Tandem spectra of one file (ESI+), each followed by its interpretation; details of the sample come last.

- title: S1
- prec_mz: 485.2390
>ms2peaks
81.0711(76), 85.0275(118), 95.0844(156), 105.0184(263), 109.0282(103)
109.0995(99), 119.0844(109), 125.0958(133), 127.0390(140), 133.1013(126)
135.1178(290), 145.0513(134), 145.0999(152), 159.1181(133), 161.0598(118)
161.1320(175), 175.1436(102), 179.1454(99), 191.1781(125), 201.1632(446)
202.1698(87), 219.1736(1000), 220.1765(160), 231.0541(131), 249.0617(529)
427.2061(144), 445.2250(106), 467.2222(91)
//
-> The ion is C24H37O10+. Elutes at 2.8 min.

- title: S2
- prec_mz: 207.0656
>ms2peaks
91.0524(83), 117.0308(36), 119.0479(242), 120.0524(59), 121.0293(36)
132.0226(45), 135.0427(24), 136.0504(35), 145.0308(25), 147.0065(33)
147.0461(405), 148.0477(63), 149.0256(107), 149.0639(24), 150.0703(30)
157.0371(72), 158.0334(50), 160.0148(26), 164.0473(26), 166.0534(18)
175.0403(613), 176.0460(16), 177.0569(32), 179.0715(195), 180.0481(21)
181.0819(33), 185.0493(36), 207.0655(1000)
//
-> The ion is C11H11O4+. This scan alone may not settle the call. Elutes at 2.8 min.

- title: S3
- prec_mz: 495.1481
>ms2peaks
119.0491(34) = C8H7O+, 157.0403(22), 171.0258(17), 175.0366(23), 176.0414(26)
178.0611(20), 202.0015(21), 207.0644(292), 208.0689(23), 209.0694(34)
212.1669(18), 217.0889(17), 221.0824(18), 245.0836(18), 247.0885(17)
313.0451(27), 349.0812(42), 369.1273(24), 370.1152(18), 391.1012(39)
392.0989(19), 393.1910(17), 409.1128(596), 410.1121(99), 427.1264(35)
440.0504(20), 492.2144(24), 495.1465(1000) = C21H28NaO12+ (precursor)
//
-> Tentatively COc1cc(C=CC(=O)OCC2OC(OC(C)(C)C(=O)O)C(O)C(O)C2O)cc(OC)c1O or a related isomer (C21H28O12, [M+Na]+). This scan alone may not settle the call. Elutes at 2.8 min.
Candidates for C21H28O12 [M+Na]+, with the chance of each: COc1cc(C=CC(=O)OCC2OC(OC(C)(C)C(=O)O)C(O)C(O)C2O)cc(OC)c1O: 58%; not listed: 42%

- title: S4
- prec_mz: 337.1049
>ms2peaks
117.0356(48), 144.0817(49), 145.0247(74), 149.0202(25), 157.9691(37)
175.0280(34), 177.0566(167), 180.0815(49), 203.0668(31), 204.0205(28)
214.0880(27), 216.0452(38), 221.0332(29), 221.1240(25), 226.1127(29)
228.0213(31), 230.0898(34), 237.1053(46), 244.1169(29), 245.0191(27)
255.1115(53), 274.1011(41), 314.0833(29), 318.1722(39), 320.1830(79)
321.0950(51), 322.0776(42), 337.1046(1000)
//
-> Tentative composition C18H18NaO5+. This scan alone may not settle the call. Elutes at 2.8 min.

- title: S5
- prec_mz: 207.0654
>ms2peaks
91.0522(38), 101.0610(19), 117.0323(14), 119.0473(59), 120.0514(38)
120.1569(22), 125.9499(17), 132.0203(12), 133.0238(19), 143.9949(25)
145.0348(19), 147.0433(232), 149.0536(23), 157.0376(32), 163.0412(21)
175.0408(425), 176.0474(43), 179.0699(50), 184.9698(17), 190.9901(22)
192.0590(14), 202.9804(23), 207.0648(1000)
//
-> The ion is C11H11O4+. This scan alone may not settle the call. Elutes at 2.8 min.

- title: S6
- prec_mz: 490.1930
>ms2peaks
119.0546(46), 138.1019(31), 147.0413(48), 175.0404(180), 176.0406(38)
177.0949(27), 179.0712(26), 202.1725(31), 205.0518(27), 207.0661(1000) = C11H11O4+
208.0690(88), 209.0757(80), 217.1617(26), 219.1012(26), 229.0972(32)
233.0831(31), 259.0959(36), 281.0473(39), 281.2010(28), 301.1475(26)
339.0135(29), 351.1067(37), 361.2159(27), 369.1187(286) = C17H21O9+, 370.1272(38)
377.1863(40), 402.2166(33), 409.1144(34)
//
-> Ion C21H32NO12+, likely [M+NH4]+ of C21H28O12; structure open. This scan alone may not settle the call. Elutes at 2.8 min.
Candidates for C21H28O12 [M+NH4]+, with the chance of each: COc1cc(C=CC(=O)OCC2OC(OC(C)(C)C(=O)O)C(O)C(O)C2O)cc(OC)c1O: 15%; not listed: 85%

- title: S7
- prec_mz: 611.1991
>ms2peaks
85.0291(64) = C4H5O2+, 129.0524(80), 147.0653(62) = C6H11O4+, 175.0366(44), 177.0526(93)
181.0400(35), 203.0722(51), 219.0278(42), 286.0550(41), 288.0858(36)
301.0705(1000) = C16H13O6+, 302.0751(110), 303.0888(451), 304.0943(77), 330.1287(32)
369.1039(40), 431.1420(57) = C15H27O14+, 449.1364(82), 462.1863(33), 463.1251(187) = C22H23O11+
464.1288(81), 465.1387(45) = C22H25O11+, 499.1380(34), 530.1962(34), 531.2559(33)
600.7098(33), 608.2090(34), 609.1772(211)
//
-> Tentative composition C28H35O15+. This scan alone may not settle the call. Elutes at 2.8 min.

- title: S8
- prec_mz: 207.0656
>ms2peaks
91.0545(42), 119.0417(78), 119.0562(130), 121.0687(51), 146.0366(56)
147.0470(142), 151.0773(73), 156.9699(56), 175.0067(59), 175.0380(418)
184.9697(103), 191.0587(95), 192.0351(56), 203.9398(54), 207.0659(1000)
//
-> The ion is C11H11O4+. Elutes at 2.8 min.

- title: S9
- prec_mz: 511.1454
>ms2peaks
105.0176(20), 109.0281(64) = C6H5O2+, 127.0384(55) = C6H7O3+, 145.0490(44) = C6H9O4+, 159.0273(51)
175.0380(86), 176.0391(21), 189.0203(21), 203.0737(64), 217.0858(38)
227.0722(123), 229.0828(21), 231.0503(89) = C9H11O7+, 245.0817(1000) = C14H13O4+, 246.0841(138)
273.0786(71), 287.0914(54) = C16H15O5+, 493.1311(186), 494.1358(45)
//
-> Tentative composition C23H27O13+. This ion alone may not settle the call. Elutes at 2.9 min.

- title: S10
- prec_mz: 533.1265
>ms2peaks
127.0374(22) = C4H8NaO3+, 203.0600(23), 207.0652(22) = C11H11O4+, 219.1024(29) = C13H15O3+, 245.0814(100) = C14H13O4+
246.0934(49), 259.0964(51) = C15H15O4+, 263.0689(35) = C15H12NaO3+, 284.9203(24), 285.0757(44) = C16H13O5+
286.0832(35), 289.0527(32) = C9H14NaO9+, 315.1991(23), 354.2539(23), 355.1329(36)
385.1286(35) = C21H21O7+, 447.0396(23), 447.1307(252) = C22H23O10+ (loss of CH3NaO3), 448.1331(33), 449.0136(22)
464.0942(23), 471.1293(32), 489.0723(29), 489.1375(361) = C22H26NaO11+ (loss of CO2), 490.1375(39)
515.1115(36), 521.1124(24), 533.1284(1000) = C23H26NaO13+ (precursor)
//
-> Tentative composition C23H26NaO13+. Elutes at 2.9 min.

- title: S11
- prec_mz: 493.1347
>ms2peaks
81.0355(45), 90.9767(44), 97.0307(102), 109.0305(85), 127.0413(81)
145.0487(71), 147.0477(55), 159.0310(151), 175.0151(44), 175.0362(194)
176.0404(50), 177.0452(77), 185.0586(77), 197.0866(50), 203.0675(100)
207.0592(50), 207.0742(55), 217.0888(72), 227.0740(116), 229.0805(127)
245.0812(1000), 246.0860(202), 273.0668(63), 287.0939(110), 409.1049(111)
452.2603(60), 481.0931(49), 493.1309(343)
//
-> Tentative composition C23H25O12+. This scan alone may not settle the call. Elutes at 2.9 min.

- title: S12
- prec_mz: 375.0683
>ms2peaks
137.0199(43), 137.0581(39) = C6H10NaO2+, 147.0435(458) = C9H7O2+, 148.0447(43), 169.0292(183)
174.9872(31) = C5H3O7+, 175.0414(47), 187.0392(47) = C11H7O3+, 195.0758(36), 211.0228(101)
213.0927(48), 229.0332(630) = C7H10NaO7+, 232.9955(50), 236.0811(48), 240.0918(36)
243.9404(40), 271.0661(37), 272.0910(33), 328.1701(57), 335.0817(50)
349.0900(34), 351.2256(36), 351.9360(34), 354.1194(48), 368.6720(42)
370.0832(34), 371.0052(42), 375.0678(1000) = C16H16NaO9+ (precursor)
//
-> Ion C16H16NaO9+, likely [M+Na]+ of C16H16O9; structure open. This scan alone may not settle the call. Elutes at 2.9 min.
Candidates for C16H16O9 [M+Na]+, with the chance of each: COC(=O)CC(C(=O)O)C(OC(=O)C=Cc1ccc(O)cc1)C(=O)O: 16%; COC(=O)C(CC(=O)O)C(OC(=O)C=Cc1ccc(O)cc1)C(=O)O (in silico): 6%; not listed: 78%

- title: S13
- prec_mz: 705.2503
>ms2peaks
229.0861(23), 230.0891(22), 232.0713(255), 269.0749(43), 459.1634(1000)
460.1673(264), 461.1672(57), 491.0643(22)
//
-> Ranked ion formulas (unconfirmed): C34H39F2N2O12+ 0.81. Elutes at 2.9 min.

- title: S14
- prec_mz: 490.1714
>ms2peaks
105.0334(257) = C7H5O+, 175.0725(26), 190.8444(32), 195.1000(23), 207.1090(21)
211.0986(28), 224.1069(1000) = C15H14NO+, 225.1114(70), 229.0872(27), 241.1397(31)
242.1193(605), 243.1180(57) = C19H15+, 245.0732(35), 247.0937(22), 259.0978(23)
260.0967(23), 331.1485(21), 374.6696(21), 411.6540(27), 442.1718(26)
490.1699(47) = C24H28NO10+ (precursor)
//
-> Tentative composition C24H28NO10+. Elutes at 3.0 min.

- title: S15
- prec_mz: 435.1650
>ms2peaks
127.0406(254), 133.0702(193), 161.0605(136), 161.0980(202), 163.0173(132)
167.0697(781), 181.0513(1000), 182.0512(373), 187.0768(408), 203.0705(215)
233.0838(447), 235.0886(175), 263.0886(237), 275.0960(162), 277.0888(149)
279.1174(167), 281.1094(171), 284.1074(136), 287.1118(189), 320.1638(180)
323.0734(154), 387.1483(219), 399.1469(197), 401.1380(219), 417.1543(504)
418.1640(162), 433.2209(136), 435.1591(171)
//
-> The ion is C22H27O9+. This scan alone may not settle the call. Elutes at 3.0 min.

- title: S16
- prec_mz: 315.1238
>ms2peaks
89.0212(117), 95.0111(81), 95.0448(153), 97.0306(72), 105.0351(237)
109.0645(156) = C7H9O+, 113.9499(72), 129.9817(108), 149.0596(1000) = C9H9O2+, 149.0936(93)
159.9997(81), 168.0806(69), 174.0956(105), 183.0844(72), 191.9765(75)
193.0681(93), 194.0750(81), 195.1458(81), 198.0950(72), 210.1070(105)
212.0655(78), 230.1054(84), 240.0485(78), 244.0657(150), 257.0771(117)
262.0943(90), 265.0962(81), 293.1902(69)
//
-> Ion C18H19O5+, likely [M+H]+ of C18H18O5; structure open. Elutes at 3.0 min.
Candidates for C18H18O5 [M+H]+, with the chance of each: Diethylene glycol dibenzoate, O=C(OCCOCCOC(=O)c1ccccc1)c1ccccc1: 43%; not listed: 57%

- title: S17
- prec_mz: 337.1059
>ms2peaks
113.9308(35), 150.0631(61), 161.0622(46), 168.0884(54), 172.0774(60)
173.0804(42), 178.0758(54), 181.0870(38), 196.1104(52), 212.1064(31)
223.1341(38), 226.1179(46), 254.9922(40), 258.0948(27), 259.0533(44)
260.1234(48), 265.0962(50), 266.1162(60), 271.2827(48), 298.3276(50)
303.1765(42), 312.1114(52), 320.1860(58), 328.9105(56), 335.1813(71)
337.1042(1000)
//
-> Tentative composition C18H18NaO5+. This ion alone may not settle the call. Elutes at 3.1 min.

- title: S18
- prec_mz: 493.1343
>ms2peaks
81.0348(39), 85.0294(60) = C4H5O2+, 105.0186(67) = C3H5O4+, 105.0329(64) = C7H5O+, 127.0362(49)
140.0699(34), 145.0387(34), 145.0948(42), 159.0280(45), 175.0378(115)
176.0437(45), 187.0407(78), 191.0370(55), 199.0743(56), 203.0736(89)
224.1071(404), 227.0683(104), 228.0684(46), 233.0887(36), 242.1218(126)
245.0813(1000) = C14H13O4+, 246.0844(101), 271.1862(42), 288.0955(47), 406.1048(35)
435.1181(41), 491.2505(42), 493.1303(102) = C23H25O12+ (precursor)
//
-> Tentative composition C23H25O12+. This scan alone may not settle the call. Elutes at 3.1 min.

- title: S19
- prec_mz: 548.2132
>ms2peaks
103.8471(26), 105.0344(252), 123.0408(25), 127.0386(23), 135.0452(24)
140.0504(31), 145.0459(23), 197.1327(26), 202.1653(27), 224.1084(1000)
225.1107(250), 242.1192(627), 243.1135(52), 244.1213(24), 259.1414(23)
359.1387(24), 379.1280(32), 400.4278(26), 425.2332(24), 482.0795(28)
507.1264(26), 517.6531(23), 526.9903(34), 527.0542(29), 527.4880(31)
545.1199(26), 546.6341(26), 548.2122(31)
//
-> Tentative composition C27H34NO11+. This scan alone may not settle the call. Elutes at 3.1 min.

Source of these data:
Source: Citrus sinensis
Acquired on: maXis 4G
Preparation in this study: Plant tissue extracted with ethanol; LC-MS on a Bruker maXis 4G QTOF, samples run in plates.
Sample metadata: health: Sick; strain: Valencia; material: Roots; hlb disease rating: 4; genotype: rootstock: Swingle
Project: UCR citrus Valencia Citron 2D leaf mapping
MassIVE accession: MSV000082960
